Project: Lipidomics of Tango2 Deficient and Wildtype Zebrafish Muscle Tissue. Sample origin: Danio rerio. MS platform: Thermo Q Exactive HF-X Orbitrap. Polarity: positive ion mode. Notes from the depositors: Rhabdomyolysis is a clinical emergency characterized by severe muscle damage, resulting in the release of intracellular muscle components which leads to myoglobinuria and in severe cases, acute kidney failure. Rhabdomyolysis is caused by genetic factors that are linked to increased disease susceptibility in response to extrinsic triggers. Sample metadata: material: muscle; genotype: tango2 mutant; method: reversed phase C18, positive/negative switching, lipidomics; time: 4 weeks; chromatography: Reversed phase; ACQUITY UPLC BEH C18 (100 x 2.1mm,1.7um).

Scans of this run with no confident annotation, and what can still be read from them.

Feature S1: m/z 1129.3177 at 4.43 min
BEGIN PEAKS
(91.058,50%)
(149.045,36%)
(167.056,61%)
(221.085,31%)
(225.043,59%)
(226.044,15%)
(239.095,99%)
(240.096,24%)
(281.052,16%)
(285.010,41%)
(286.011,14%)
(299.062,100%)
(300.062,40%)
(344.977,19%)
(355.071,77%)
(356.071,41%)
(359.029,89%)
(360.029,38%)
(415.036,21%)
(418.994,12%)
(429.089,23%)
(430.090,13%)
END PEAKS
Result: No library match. No confident formula. Fragments with one fitting formula: 149.045 C5H9O5+.

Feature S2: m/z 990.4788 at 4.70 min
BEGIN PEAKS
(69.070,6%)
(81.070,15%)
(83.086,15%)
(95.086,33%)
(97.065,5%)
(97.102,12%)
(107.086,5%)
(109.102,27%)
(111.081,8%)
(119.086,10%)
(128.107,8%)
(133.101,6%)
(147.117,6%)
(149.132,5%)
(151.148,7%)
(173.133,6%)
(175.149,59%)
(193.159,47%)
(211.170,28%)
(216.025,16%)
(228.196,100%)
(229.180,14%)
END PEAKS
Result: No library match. No confident formula. Fragments with one fitting formula: 109.102 C8H13+, 97.102 C7H13+, 95.086 C7H11+, 83.086 C6H11+, 81.070 C6H9+.

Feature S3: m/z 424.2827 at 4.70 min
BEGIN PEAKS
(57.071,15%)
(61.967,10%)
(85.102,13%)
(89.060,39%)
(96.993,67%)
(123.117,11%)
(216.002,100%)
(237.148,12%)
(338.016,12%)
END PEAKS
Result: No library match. Candidate ion formulas, none certain: C20H43NO6P+ 0.88. The first would be C20H42NO6P as [M+H]+. Fragments with one fitting formula: 123.117 C9H15+, 89.060 C4H9O2+, 85.102 C6H13+, 57.071 C4H9+. Often a marker: 89.060 (polyethylene glycol unit); isomers are possible.

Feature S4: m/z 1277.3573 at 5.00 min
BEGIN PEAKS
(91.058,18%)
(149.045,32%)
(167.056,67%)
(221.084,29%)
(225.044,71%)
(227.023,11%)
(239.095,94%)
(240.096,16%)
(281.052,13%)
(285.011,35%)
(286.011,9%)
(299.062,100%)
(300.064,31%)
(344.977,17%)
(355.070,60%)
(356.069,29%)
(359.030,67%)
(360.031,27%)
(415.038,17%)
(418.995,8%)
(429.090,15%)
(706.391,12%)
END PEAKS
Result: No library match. No confident formula. Fragments with one fitting formula: 149.045 C5H9O5+.

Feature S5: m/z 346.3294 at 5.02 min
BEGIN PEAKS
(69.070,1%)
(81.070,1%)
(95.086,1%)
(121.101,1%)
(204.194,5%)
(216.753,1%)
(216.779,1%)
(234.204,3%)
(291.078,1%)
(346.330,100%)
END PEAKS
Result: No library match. No confident formula. Fragments with one fitting formula: 121.101 C9H13+, 95.086 C7H11+, 81.070 C6H9+, 69.070 C5H9+.

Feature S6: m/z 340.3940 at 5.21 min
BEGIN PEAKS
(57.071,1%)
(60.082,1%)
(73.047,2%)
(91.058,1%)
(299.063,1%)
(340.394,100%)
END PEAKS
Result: Best ion formula, uncertain: C23H50N+.

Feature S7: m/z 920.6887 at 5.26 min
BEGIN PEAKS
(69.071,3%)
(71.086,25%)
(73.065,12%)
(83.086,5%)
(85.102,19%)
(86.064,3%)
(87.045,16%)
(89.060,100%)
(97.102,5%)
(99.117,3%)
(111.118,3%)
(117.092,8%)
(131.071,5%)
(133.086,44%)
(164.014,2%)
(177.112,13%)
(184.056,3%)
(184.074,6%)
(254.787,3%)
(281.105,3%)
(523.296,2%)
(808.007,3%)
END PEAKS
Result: [M+NH4]+ of C46H94O16; probably CCCCCCCCCCCCCCCCOCCOCCOCCOCCOCCOCCOCCOCCOCCOCCOCCOCCOCCOCCOCCO or a near isomer. Confidence 0.73.
Structure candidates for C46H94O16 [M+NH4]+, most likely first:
  CCCCCCCCCCCCCCCCOCCOCCOCCOCCOCCOCCOCCOCCOCCOCCOCCOCCOCCOCCOCCO 73%
  something else 27%

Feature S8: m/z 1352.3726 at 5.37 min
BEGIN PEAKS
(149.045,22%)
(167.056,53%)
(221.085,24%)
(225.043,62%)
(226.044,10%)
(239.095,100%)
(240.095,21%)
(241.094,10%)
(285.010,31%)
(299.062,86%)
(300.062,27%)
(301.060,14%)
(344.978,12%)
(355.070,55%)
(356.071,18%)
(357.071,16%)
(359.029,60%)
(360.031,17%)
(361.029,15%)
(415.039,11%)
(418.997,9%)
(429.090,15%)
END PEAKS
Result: Reads as siloxane background ion. Confidence 0.95.

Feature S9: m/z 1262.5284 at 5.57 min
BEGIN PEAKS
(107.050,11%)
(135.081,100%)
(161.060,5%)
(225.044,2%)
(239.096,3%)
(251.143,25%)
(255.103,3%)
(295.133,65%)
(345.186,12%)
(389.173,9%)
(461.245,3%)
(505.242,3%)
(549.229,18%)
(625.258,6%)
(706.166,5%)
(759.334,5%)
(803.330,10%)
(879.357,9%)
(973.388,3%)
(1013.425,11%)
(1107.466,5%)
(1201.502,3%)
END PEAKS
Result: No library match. No confident formula. Fragments with one fitting formula: 135.081 C9H11O+, 107.050 C7H7O+.

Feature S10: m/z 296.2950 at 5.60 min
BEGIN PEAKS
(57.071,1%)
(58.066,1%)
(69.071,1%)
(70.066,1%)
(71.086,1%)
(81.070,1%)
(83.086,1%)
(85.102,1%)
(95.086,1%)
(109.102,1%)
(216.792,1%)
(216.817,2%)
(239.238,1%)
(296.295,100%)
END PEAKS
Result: Composition C19H38NO+; not identified further. Confidence 0.95.

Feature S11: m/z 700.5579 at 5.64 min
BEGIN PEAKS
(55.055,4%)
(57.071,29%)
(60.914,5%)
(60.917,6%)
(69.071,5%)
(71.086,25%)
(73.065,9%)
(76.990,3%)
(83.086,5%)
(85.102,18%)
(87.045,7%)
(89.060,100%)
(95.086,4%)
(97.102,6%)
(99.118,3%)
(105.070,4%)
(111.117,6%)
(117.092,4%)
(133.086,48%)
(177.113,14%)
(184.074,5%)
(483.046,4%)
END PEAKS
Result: [M+NH4]+ of C36H74O11; a weak lead is CCCCCCCCCCCCCCCCOCCOCCOCCOCCOCCOCCOCCOCCOCCOCCO or something close to it. Confidence 0.51.
Structure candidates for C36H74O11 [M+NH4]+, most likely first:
  CCCCCCCCCCCCCCCCOCCOCCOCCOCCOCCOCCOCCOCCOCCOCCO 51%
  something else 49%

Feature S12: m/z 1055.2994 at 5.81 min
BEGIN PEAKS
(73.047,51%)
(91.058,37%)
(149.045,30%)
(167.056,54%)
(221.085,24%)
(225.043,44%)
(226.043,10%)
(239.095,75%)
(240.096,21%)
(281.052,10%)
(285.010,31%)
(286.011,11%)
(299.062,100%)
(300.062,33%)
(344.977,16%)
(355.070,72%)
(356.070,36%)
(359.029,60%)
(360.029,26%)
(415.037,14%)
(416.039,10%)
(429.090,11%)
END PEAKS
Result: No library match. No confident formula. Fragments with one fitting formula: 149.045 C5H9O5+.

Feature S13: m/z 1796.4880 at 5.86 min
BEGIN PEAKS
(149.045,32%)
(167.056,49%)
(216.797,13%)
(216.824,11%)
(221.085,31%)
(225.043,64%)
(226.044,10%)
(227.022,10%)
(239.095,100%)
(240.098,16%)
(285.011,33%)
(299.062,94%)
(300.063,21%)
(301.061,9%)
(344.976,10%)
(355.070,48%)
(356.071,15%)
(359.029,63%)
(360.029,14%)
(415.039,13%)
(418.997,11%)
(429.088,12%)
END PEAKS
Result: Reads as siloxane background ion. Confidence 0.95.

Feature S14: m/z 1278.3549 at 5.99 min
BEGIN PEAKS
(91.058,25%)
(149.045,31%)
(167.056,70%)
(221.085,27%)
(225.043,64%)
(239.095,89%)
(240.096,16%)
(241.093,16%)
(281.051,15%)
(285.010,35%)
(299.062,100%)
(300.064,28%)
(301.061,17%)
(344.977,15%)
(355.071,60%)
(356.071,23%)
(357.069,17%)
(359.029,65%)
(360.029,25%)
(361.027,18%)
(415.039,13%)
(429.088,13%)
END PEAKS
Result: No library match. No confident formula. Fragments with one fitting formula: 149.045 C5H9O5+.

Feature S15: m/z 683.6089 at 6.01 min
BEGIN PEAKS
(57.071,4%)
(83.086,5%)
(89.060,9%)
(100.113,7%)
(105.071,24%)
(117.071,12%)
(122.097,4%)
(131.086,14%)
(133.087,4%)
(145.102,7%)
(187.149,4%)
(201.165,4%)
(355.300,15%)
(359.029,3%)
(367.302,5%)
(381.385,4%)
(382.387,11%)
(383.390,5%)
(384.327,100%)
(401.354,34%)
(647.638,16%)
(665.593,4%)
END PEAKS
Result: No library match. Candidate ion formulas, none certain: C44H79N2O3+ 0.48. Fragments with one fitting formula: 131.086 C10H11+, 117.071 C9H9+, 105.071 C8H9+, 100.113 C6H14N+, 89.060 C4H9O2+.
